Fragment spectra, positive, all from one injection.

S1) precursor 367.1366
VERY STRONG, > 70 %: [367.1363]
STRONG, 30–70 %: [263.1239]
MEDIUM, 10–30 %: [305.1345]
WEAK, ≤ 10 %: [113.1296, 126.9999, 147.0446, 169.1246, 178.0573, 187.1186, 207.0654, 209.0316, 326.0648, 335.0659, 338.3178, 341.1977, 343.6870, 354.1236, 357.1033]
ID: Tentative composition C16H24NaO8+. Retention 123 s.

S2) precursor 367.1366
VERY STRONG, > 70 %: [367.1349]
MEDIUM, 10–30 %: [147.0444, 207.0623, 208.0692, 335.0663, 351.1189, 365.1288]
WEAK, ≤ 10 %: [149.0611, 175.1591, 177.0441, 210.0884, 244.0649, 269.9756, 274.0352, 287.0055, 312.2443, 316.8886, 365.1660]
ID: Tentative composition C16H24NaO8+. A better scan would help confirm this. Retention 125 s.

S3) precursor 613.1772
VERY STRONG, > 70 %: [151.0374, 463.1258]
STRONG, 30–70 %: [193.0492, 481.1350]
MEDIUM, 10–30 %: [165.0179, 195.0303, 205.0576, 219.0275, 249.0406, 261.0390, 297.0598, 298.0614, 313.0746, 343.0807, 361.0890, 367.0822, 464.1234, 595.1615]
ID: Precursor loses C5H8O4 to 481.1350. Formula candidates: C28H29N4O12+, score 0.10. Retention 126 s.

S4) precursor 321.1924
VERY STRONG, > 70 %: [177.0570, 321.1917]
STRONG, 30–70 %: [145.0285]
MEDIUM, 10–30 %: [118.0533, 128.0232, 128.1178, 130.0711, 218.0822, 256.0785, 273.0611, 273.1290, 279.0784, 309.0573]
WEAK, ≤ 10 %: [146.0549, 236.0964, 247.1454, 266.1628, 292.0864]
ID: Likely formula C16H24N4O3 ([M+H]+, ion C16H25N4O3+). A better scan would help confirm this. Retention 127 s.
Annotated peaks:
118.0533: C7H6N2+•
128.1178: C6H14N3+
145.0285: C9H5O2+
146.0549: C4H8N3O3+
177.0570: C13H7N+•
321.1917: C16H25N4O3+ (precursor)

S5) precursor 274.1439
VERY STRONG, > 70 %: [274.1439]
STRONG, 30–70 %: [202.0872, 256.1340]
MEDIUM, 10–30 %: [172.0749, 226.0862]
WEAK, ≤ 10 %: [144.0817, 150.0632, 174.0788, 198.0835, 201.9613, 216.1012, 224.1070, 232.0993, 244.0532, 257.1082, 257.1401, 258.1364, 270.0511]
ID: Likely formula C16H19NO3 ([M+H]+, ion C16H20NO3+). Retention 127 s.

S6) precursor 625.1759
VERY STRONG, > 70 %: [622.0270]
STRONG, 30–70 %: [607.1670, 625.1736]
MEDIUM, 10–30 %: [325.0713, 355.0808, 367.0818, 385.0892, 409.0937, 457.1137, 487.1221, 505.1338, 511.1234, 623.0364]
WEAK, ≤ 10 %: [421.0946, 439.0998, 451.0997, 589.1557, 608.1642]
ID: Composition C28H33O16+; not identified further. Retention 130 s.

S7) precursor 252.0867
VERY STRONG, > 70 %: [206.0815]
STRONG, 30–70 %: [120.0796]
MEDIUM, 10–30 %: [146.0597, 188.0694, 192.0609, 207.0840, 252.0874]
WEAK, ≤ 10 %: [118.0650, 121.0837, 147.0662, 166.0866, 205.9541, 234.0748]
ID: Likely formula C12H13NO5 ([M+H]+, ion C12H14NO5+). A better scan would help confirm this. Retention 130 s.
Annotated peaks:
118.0650: C8H8N+
146.0597: C9H8NO+
166.0866: C9H12NO2+ (loss of C3H2O3)
206.0815: C11H12NO3+ (loss of CH2O2)
234.0748: C12H12NO4+ (loss of H2O)
252.0874: C12H14NO5+ (precursor)

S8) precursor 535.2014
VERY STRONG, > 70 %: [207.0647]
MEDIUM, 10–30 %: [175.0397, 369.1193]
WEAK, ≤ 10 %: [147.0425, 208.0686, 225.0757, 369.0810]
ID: Tentative composition C23H35O14+. A better scan would help confirm this. Retention 131 s.
Annotated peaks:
175.0397: C10H7O3+
207.0647: C11H11O4+
225.0757: C11H13O5+

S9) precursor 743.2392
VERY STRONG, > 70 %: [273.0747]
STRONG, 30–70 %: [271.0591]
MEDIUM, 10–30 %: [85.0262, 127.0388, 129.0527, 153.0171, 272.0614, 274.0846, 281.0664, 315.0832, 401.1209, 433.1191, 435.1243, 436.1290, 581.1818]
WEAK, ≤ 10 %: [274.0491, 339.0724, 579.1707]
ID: Likely formula C33H42O19 ([M+H]+, ion C33H43O19+). Likely class: Flavonoids. Retention 131 s.
Annotated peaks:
127.0388: C6H7O3+
153.0171: C7H5O4+
271.0591: C15H11O5+
273.0747: C15H13O5+
433.1191: C14H25O15+
579.1707: C27H31O14+

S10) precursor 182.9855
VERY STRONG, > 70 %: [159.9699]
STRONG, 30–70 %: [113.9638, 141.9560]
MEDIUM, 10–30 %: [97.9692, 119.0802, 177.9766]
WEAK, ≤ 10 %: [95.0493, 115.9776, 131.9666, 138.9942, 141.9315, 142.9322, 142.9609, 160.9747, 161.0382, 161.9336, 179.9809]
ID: Reads as inorganic or metal-containing ion. Retention 131 s.

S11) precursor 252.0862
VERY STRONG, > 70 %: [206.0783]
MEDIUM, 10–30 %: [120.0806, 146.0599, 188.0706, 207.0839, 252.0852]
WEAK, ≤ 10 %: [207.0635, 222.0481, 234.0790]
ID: Composition C12H14NO5+; not identified further. A better scan would help confirm this. Retention 132 s.

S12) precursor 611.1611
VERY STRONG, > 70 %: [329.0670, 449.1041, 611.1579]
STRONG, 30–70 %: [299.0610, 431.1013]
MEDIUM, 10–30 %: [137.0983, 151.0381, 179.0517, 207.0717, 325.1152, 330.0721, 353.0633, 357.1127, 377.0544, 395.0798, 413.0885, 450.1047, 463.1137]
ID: Composition C27H31O16+; not identified further. Retention 132 s.

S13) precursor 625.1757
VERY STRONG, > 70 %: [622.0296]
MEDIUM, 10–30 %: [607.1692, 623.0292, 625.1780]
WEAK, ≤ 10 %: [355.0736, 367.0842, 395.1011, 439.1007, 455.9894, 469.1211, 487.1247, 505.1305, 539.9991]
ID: Composition C28H33O16+; not identified further. A better scan would help confirm this. Some main peaks are unassigned, so the spectrum may be mixed. Retention 133 s.

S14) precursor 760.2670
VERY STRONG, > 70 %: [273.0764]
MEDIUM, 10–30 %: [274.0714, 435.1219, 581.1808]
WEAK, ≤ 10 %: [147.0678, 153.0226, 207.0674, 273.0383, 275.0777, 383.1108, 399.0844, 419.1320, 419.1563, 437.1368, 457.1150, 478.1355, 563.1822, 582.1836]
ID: Tentative composition C33H46NO19+. A better scan would help confirm this. Retention 136 s.

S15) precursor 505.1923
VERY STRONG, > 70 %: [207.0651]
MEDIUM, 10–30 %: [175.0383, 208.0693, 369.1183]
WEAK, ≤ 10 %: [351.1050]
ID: Tentatively COc1cc(C=CC(=O)OCC2OC(OCC(O)C(C)(O)CO)C(O)C(O)C2O)cc(OC)c1O or a related isomer (C22H32O13, [M+H]+). Likely class: Fatty Acyls. Retention 136 s.
Chance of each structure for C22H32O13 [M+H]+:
COc1cc(C=CC(=O)OCC2OC(OCC(O)C(C)(O)CO)C(O)C(O)C2O)cc(OC)c1O 0.25
COc1cc(C=CC(=O)OCC2OC(OCC(C)(O)C(O)CO)C(O)C(O)C2O)cc(OC)c1O 0.10
not listed 0.65
Annotated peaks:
175.0383: C10H7O3+
207.0651: C11H11O4+
369.1183: C17H21O9+

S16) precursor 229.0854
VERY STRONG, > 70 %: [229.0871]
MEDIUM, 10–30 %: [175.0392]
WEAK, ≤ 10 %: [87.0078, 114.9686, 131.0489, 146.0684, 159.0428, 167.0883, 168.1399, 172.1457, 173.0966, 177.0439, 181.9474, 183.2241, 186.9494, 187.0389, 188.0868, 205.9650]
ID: Composition C14H13O3+; not identified further. A better scan would help confirm this. Retention 136 s.

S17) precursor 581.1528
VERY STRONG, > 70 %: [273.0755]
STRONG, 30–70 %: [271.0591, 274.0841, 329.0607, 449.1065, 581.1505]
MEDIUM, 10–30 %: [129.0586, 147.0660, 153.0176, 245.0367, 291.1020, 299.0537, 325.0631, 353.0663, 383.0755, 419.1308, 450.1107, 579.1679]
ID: Fragments with one fitting formula: 147.0660 C7H7N4+. Retention 137 s.

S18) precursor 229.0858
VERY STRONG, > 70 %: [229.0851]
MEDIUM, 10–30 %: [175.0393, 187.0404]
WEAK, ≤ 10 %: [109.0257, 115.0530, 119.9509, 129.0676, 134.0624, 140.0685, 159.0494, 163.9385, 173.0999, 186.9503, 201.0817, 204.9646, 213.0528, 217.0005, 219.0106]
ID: Composition C14H13O3+; not identified further. Retention 138 s.

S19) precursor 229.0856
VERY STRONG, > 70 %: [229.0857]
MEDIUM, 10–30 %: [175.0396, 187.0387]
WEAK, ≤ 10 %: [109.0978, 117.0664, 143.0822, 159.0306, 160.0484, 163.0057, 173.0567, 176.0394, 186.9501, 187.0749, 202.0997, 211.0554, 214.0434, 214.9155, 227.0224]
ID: Likely formula C14H12O3 ([M+H]+, ion C14H13O3+). Retention 139 s.

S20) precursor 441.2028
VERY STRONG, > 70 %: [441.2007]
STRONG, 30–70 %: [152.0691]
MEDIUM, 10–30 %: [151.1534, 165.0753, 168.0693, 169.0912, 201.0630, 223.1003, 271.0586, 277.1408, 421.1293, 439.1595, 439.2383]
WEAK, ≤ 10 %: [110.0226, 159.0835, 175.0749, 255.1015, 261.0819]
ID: Tentative composition C24H29N2O6+. A better scan would help confirm this. Retention 139 s.

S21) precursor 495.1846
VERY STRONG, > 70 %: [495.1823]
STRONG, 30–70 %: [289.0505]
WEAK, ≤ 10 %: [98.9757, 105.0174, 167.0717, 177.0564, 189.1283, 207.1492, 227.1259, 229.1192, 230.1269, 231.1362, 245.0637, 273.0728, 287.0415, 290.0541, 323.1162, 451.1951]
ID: Composition C22H32NaO11+; not identified further. A better scan would help confirm this. Retention 144 s.

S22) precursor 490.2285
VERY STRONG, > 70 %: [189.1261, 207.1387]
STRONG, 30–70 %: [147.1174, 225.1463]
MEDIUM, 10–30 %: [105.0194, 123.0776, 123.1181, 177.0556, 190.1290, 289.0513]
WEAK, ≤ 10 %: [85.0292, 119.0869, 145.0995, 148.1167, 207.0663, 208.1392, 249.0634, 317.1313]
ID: Tentative composition C22H36NO11+. A better scan would help confirm this. Retention 144 s.

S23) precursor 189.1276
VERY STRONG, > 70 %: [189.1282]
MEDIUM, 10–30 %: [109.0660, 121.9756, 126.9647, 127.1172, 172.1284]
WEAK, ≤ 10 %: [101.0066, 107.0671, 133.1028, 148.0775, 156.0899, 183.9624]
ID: Tentative composition C13H17O+. A better scan would help confirm this. Retention 145 s.

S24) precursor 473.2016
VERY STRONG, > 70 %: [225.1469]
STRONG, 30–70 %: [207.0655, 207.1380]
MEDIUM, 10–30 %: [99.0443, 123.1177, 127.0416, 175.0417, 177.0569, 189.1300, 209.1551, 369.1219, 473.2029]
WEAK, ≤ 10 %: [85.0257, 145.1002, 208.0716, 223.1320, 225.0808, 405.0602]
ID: Composition C22H33O11+; not identified further. A better scan would help confirm this. Retention 145 s.

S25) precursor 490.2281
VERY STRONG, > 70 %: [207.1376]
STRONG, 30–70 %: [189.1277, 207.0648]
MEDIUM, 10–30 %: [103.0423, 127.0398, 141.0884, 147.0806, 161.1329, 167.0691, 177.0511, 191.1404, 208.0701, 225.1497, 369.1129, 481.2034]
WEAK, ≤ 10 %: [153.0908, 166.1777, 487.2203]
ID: Likely formula C22H32O11 ([M+NH4]+, ion C22H36NO11+). Retention 145 s.
Annotated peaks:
147.0806: C10H11O+
153.0908: C9H13O2+
161.1329: C12H17+
167.0691: C9H11O3+
189.1277: C13H17O+
207.0648: C11H11O4+
207.1376: C13H19O2+

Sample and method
Sample origin: Citrus sinensis
Instrument: maXis 4G
Preparation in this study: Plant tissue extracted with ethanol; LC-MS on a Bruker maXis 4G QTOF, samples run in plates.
Hlb disease rating: 1
Health: Non-Survivor
Material: Leaf
Genotype: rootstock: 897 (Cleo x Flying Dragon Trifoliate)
Strain: Ruby Red
Dataset: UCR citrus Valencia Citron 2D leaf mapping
